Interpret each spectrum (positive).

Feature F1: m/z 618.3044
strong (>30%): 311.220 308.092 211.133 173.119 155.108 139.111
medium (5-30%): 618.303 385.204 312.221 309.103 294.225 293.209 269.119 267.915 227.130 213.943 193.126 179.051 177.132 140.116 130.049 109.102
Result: Low-mass fragments fit 155.108 C9H15O2+, 109.102 C8H13+. tR 345 s.

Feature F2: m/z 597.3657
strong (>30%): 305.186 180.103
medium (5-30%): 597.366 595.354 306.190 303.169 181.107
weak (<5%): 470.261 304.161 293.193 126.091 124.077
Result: Fragments: 305.186 C17H25N2O3+, 303.169 C12H23N4O5+, 180.103 C10H14NO2+. [M+H]+ of C33H48N4O6, probably Stercobilinogen, CCC1C(=O)NC(Cc2[nH]c(Cc3[nH]c(CC4NC(=O)C(C)C4CC)c(C)c3CCC(=O)O)c(CCC(=O)O)c2C)C1C. Class: Tetrapyrroles and derivatives. Estimated probability 0.72. tR 405 s.
Ranked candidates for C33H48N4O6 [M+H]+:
  Stercobilinogen, CCC1C(=O)NC(Cc2[nH]c(Cc3[nH]c(CC4NC(=O)C(C)C4CC)c(C)c3CCC(=O)O)c(CCC(=O)O)c2C)C1C: 72%
  not listed: 28%

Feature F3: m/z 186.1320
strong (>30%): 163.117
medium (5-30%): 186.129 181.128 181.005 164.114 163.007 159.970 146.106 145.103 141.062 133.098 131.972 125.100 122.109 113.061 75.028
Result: Not annotated. tR 296 s.

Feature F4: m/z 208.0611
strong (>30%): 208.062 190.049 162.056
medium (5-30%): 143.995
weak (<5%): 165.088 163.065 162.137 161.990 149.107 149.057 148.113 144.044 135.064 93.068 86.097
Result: Precursor loses CH2O2 to 162.056. Likely formula C10H9NO4 ([M+H]+, ion C10H10NO4+). This scan alone may not settle the call. Estimated probability 0.90. tR 185 s.

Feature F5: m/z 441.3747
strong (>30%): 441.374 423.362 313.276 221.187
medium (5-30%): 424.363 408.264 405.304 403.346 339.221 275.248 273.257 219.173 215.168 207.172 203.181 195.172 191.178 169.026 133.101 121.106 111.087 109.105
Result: Fragments: 423.362 C30H47O+, 203.181 C15H23+. Ion formula probably C30H49O2+. tR 550 s.

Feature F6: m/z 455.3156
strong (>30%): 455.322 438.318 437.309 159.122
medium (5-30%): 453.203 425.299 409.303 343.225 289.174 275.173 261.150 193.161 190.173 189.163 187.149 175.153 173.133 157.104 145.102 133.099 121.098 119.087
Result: Precursor loses H2O to 437.309. Peaks explained: 437.309 C29H41O3+, 261.150 C16H21O3+, 187.149 C14H19+, 119.087 C9H11+. Ion formula probably C29H43O4+. tR 388 s.

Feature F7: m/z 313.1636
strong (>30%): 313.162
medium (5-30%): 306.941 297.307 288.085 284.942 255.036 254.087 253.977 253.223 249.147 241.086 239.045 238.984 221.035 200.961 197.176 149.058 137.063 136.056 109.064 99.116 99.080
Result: Precursor loses CH2O2 + H2O to 249.147. Low-mass fragments fit 99.116 C7H15+. tR 267 s.

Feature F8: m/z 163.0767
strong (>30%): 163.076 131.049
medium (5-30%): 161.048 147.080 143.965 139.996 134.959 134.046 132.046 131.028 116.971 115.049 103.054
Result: Likely formula C10H10O2 ([M+H]+, ion C10H11O2+). Estimated probability 0.70. tR 224 s.

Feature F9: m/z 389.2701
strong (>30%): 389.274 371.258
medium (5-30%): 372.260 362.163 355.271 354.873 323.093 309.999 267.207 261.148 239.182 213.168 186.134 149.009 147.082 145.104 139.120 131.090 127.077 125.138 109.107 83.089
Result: Composition C24H37O4+; not identified further. tR 341 s.

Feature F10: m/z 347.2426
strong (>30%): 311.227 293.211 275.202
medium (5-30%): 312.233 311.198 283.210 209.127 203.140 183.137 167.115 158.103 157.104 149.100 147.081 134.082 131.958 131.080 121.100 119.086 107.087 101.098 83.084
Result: Precursor loses 3 H2O to 293.211. Peaks explained: 293.211 C18H29O3+, 275.202 C18H27O2+. Ion formula probably C18H35O6+. tR 341 s.

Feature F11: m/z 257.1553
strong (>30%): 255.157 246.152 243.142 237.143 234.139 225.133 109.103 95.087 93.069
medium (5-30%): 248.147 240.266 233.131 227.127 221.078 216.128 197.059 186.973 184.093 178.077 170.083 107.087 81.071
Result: Low-mass fragments fit 109.103 C8H13+, 95.087 C7H11+, 81.071 C6H9+. tR 450 s.

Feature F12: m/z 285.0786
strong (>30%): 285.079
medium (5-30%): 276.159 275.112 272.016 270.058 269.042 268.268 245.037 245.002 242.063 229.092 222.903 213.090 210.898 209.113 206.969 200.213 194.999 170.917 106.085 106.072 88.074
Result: Ion formula probably C16H13O5+. This scan alone may not settle the call. tR 399 s.

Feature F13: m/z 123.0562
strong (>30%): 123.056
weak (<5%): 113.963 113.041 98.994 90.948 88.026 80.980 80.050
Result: Precursor loses HNCO to 80.050. Ion formula probably C6H7N2O+. This scan alone may not settle the call. tR 260 s.

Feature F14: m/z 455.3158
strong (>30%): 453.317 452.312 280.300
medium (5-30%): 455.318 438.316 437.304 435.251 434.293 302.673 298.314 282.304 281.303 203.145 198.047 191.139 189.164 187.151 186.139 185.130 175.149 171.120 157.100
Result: Assigned ions: 203.145 C14H19O+, 189.164 C14H21+, 175.149 C13H19+. Ion formula probably C29H43O4+. Much of the strong signal is not assigned to this ion. tR 526 s.

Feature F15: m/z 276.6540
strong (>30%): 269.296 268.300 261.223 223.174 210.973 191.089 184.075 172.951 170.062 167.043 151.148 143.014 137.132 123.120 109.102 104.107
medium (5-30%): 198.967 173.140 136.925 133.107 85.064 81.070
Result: Unassigned. tR 492 s.

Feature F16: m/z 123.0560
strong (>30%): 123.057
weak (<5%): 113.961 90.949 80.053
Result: Ion formula probably C6H7N2O+. The call may need more than this one scan. tR 296 s.

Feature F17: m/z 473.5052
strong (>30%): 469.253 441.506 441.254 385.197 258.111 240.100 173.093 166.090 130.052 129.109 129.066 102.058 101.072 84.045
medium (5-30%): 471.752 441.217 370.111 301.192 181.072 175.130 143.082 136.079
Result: Low-mass fragments fit 101.072 C4H9N2O+, 84.045 C4H6NO+. Commonly read as 84.045 (glutamate or glutamine fragment), though other structures fit. tR 250 s.

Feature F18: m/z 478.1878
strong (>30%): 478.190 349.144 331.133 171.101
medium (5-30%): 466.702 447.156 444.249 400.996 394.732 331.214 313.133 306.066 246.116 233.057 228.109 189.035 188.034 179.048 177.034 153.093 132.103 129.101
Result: Precursor loses C5H7NO3 to 349.144. tR 257 s.

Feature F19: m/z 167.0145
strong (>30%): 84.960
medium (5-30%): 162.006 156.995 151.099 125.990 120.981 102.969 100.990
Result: Reads as manganese adduct ion (MnC6H10NO+). Estimated probability 0.63. tR 409 s.

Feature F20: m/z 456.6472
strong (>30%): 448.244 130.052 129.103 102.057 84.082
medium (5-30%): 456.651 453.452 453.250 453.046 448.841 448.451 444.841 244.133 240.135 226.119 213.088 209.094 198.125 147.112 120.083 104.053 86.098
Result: Low-mass fragments fit 102.057 C4H8NO2+, 84.082 C5H10N+. Commonly read as 84.082 (lysine or pipecolate immonium), though other structures fit. tR 233 s.

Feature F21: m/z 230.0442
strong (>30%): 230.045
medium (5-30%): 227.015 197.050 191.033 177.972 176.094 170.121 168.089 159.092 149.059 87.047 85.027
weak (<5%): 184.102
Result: Ion formula probably C10H9NNaO4+. Another ion of the same compound would help confirm this. tR 186 s.

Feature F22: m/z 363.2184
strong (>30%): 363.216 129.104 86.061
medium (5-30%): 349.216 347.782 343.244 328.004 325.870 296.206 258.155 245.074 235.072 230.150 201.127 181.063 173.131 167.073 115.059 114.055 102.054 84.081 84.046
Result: Low-mass fragments fit 129.104 C6H13N2O+, 114.055 C5H8NO2+, 86.061 C4H8NO+. tR 203 s.

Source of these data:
Organism or sample type: Mus musculus
MS platform: Bruker impact HD (Q-TOF)
Preparation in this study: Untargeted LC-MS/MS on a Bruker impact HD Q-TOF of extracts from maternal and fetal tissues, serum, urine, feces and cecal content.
Time: embryonic day 17.5
Material: colon
Data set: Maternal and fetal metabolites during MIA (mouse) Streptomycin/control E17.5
